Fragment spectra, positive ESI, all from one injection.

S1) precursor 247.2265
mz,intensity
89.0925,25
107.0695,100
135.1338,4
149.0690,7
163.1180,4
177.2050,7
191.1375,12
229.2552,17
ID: Ion formula probably C14H31O3+. Observed at 907 s.
Fragment ions: 107.0695: C4H11O3+

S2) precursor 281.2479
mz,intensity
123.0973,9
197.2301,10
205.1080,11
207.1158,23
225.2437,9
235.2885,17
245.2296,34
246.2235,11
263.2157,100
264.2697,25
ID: Ion formula C18H33O2+; adduct and structure open. This scan alone may not settle the call. Some main peaks are unassigned, so the spectrum may be mixed. Observed at 1030 s.

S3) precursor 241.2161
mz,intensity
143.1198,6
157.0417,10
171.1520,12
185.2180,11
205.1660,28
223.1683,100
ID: Ion formula C15H29O2+; adduct and structure open. This scan alone may not settle the call. Some main peaks are unassigned, so the spectrum may be mixed. Observed at 1023 s.

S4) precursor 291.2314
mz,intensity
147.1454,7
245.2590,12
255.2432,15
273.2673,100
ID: Ion formula C19H31O2+; adduct and structure open. This scan alone may not settle the call. Some main peaks are unassigned, so the spectrum may be mixed. Observed at 927 s.

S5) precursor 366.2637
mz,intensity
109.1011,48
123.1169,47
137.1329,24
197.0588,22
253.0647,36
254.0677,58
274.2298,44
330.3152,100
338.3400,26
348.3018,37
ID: Ion formula probably C21H36NO4+. Observed at 975 s.

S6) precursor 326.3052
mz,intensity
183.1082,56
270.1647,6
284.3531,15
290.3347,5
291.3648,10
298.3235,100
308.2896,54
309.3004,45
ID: Ion formula C20H40NO2+; adduct and structure open. Some main peaks are unassigned, so the spectrum may be mixed. Observed at 924 s.

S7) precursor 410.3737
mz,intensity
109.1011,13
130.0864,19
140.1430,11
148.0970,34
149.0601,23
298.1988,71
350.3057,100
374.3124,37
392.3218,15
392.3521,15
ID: By mass alone: 148.0970 C6H14NO3+, 140.1430 C9H18N+, 130.0864 C6H12NO2+, 109.1011 C8H13+. Observed at 977 s.

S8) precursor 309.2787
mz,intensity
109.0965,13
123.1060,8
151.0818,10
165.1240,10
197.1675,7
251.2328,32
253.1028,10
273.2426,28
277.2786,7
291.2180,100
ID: Ion formula C20H37O2+; adduct and structure open. This scan alone may not settle the call. Some main peaks are unassigned, so the spectrum may be mixed. Observed at 1012 s.

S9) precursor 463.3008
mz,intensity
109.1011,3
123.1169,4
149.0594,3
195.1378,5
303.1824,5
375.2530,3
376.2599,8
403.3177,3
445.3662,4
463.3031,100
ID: By mass alone: 123.1169 C9H15+, 109.1011 C8H13+. Observed at 955 s.

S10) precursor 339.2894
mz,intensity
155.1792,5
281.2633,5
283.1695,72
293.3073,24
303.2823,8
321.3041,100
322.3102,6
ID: Ion formula C21H39O3+; adduct and structure open. This scan alone may not settle the call. Some main peaks are unassigned, so the spectrum may be mixed. Observed at 1039 s.

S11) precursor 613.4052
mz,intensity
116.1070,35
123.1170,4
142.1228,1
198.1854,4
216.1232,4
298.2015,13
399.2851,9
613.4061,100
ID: Ion C32H57N2O9+, likely [M+H]+ of C32H56N2O9; structure open. Observed at 968 s.
Fragment ions: 116.1070: C6H14NO+; 123.1170: C9H15+; 142.1228: C8H16NO+; 198.1854: C12H24NO+; 216.1232: C10H18NO4+; 298.2015: C16H28NO4+; 399.2851: C21H39N2O5+; 613.4061: C32H57N2O9+ (precursor)

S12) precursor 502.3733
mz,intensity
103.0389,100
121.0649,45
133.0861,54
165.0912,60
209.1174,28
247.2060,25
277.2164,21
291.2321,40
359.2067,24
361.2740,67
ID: Tentatively CCCCCCCCCc1ccc(OCCOCCOCCOCCOCCOCCO)cc1 or a related isomer (C27H48O7, [M+NH4]+). Observed at 935 s.
Fragment ions: 103.0389: C4H7O3+; 121.0649: C8H9O+; 165.0912: C10H13O2+; 209.1174: C12H17O3+; 247.2060: C17H27O+; 359.2067: C18H31O7+
Ranked candidates for C27H48O7 [M+NH4]+: 0.21 CCCCCCCCCc1ccc(OCCOCCOCCOCCOCCOCCO)cc1; 0.09 CCCCCCC(C)(C)c1ccc(OCCOCCOCCOCCOCCOCCO)cc1; 0.70 something else

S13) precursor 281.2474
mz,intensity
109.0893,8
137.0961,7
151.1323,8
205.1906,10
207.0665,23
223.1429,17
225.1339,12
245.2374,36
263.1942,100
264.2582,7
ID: Ion formula C18H33O2+; adduct and structure open. This scan alone may not settle the call. Some main peaks are unassigned, so the spectrum may be mixed. Observed at 901 s.

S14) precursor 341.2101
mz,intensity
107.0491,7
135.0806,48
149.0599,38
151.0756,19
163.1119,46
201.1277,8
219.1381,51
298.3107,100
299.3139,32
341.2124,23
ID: Ion C22H29O3+, likely [M+H]+ of C22H28O3; structure open. Observed at 978 s.
Fragment ions: 107.0491: C7H7O+; 135.0806: C9H11O+; 149.0599: C9H9O2+; 151.0756: C9H11O2+; 163.1119: C11H15O+; 201.1277: C14H17O+; 219.1381: C14H19O2+; 341.2124: C22H29O3+ (precursor)

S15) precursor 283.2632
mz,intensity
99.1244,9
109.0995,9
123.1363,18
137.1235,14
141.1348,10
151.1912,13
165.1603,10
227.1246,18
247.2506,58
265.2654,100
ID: Ion formula probably C18H35O2+. Some main peaks are unassigned, so the spectrum may be mixed. Observed at 959 s.

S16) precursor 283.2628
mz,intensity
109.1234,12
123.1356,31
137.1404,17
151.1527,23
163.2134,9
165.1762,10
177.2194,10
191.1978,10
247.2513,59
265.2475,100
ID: Ion formula probably C18H35O2+. Some main peaks are unassigned, so the spectrum may be mixed. Observed at 897 s.

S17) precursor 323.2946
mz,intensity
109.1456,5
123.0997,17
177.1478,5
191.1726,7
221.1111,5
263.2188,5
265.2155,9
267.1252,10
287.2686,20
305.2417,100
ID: Ion formula C21H39O2+; adduct and structure open. This scan alone may not settle the call. Some main peaks are unassigned, so the spectrum may be mixed. Observed at 1016 s.

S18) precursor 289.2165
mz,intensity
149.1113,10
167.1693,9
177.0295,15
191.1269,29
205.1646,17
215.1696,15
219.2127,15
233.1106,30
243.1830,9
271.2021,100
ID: Ion formula probably C19H29O2+. This scan alone may not settle the call. Observed at 1040 s.

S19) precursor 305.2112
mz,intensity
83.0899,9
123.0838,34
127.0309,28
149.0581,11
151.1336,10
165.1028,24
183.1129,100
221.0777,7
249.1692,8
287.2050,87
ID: Ion formula C19H29O3+; adduct and structure open. This scan alone may not settle the call. Some main peaks are unassigned, so the spectrum may be mixed. Observed at 944 s.

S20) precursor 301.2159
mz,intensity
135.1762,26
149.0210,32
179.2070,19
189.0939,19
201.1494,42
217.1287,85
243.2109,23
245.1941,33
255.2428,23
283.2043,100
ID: Ion formula C20H29O2+; adduct and structure open. Some main peaks are unassigned, so the spectrum may be mixed. Observed at 935 s.

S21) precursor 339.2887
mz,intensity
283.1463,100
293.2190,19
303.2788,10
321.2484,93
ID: Ion formula C21H39O3+; adduct and structure open. This scan alone may not settle the call. Some main peaks are unassigned, so the spectrum may be mixed. Observed at 961 s.

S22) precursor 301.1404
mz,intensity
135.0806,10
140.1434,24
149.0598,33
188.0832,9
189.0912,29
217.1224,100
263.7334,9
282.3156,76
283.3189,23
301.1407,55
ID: Ion formula probably C16H22NaO4+. This scan alone may not settle the call. Observed at 999 s.
Fragment ions: 135.0806: C9H11O+; 149.0598: C9H9O2+; 189.0912: C12H13O2+; 217.1224: C14H17O2+ loss of C2H5NaO2; 301.1407: C16H22NaO4+ (precursor)

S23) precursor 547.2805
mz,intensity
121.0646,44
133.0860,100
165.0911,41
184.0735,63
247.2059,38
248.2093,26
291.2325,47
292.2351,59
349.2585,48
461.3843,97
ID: By mass alone: 133.0860 C6H13O3+, 121.0646 C8H9O+. Possible markers: 133.0860 (polyethylene glycol unit). Observed at 1003 s.

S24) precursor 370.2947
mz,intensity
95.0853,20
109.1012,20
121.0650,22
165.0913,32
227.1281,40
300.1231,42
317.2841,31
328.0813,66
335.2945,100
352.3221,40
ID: Ion formula C21H40NO4+; adduct and structure open. This scan alone may not settle the call. Observed at 992 s.

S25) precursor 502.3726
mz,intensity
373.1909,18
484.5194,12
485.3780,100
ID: Ion formula C27H52NO7+; adduct and structure open. This scan alone may not settle the call. Some main peaks are unassigned, so the spectrum may be mixed. Observed at 996 s.

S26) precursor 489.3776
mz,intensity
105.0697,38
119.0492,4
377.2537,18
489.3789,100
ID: Tentative formulas, best first: C27H53O7+ (84% of fragment height). If right, neutral C27H52O7, [M+H]+. Assuming C27H53O7+: fragments: 377.2537 C19H37O7+, 119.0492 C8H7O+, 105.0697 C8H9+. Observed at 997 s.

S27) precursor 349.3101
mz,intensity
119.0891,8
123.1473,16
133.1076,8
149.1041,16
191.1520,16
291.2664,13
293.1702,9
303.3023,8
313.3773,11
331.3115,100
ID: Ion formula C23H41O2+; adduct and structure open. This scan alone may not settle the call. Some main peaks are unassigned, so the spectrum may be mixed. Observed at 991 s.

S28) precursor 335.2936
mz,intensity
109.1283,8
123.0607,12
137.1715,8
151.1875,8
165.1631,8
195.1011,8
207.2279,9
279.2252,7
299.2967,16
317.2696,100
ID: Ion formula C22H39O2+; adduct and structure open. This scan alone may not settle the call. Some main peaks are unassigned, so the spectrum may be mixed. Observed at 968 s.

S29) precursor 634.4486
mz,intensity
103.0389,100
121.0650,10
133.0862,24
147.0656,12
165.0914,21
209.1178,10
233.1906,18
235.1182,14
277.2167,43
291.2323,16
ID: [M+NH4]+ of C33H60O10; probably Nonoxynol-9, CCCCCCCCCc1ccc(OCCOCCOCCOCCOCCOCCOCCOCCOCCO)cc1 or a near isomer. Observed at 907 s.
Fragment ions: 103.0389: C4H7O3+; 121.0650: C8H9O+; 133.0862: C6H13O3+; 147.0656: C6H11O4+; 165.0914: C10H13O2+; 209.1178: C12H17O3+; 233.1906: C16H25O+; 235.1182: C10H19O6+; 277.2167: C18H29O2+; 291.2323: C19H31O2+
Ranked candidates for C33H60O10 [M+NH4]+: 0.48 Nonoxynol-9, CCCCCCCCCc1ccc(OCCOCCOCCOCCOCCOCCOCCOCCOCCO)cc1; 0.05 CCC(C)CCC(CC)c1ccc(OCCOCCOCCOCCOCCOCCOCCOCCOCCO)cc1; 0.03 CCCCCCC(C)(C)c1ccc(OCCOCCOCCOCCOCCOCCOCCOCCOCCO)cc1; 0.44 something else

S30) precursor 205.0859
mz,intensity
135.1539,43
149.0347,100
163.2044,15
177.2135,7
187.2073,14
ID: Ion formula probably C12H13O3+. Some main peaks are unassigned, so the spectrum may be mixed. Observed at 921 s.

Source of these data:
Organism: Homo sapiens
MS platform: LTQ Orbitrap Velos
Treatment: mock infection
Method: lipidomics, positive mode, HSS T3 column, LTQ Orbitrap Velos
Extract: MPLEx chloroform phase (lipids)
Time: 24 h
Material: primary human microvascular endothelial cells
Data set: Primary human microvascular endothelial cells lipidome response to an icMERS (GNPS)
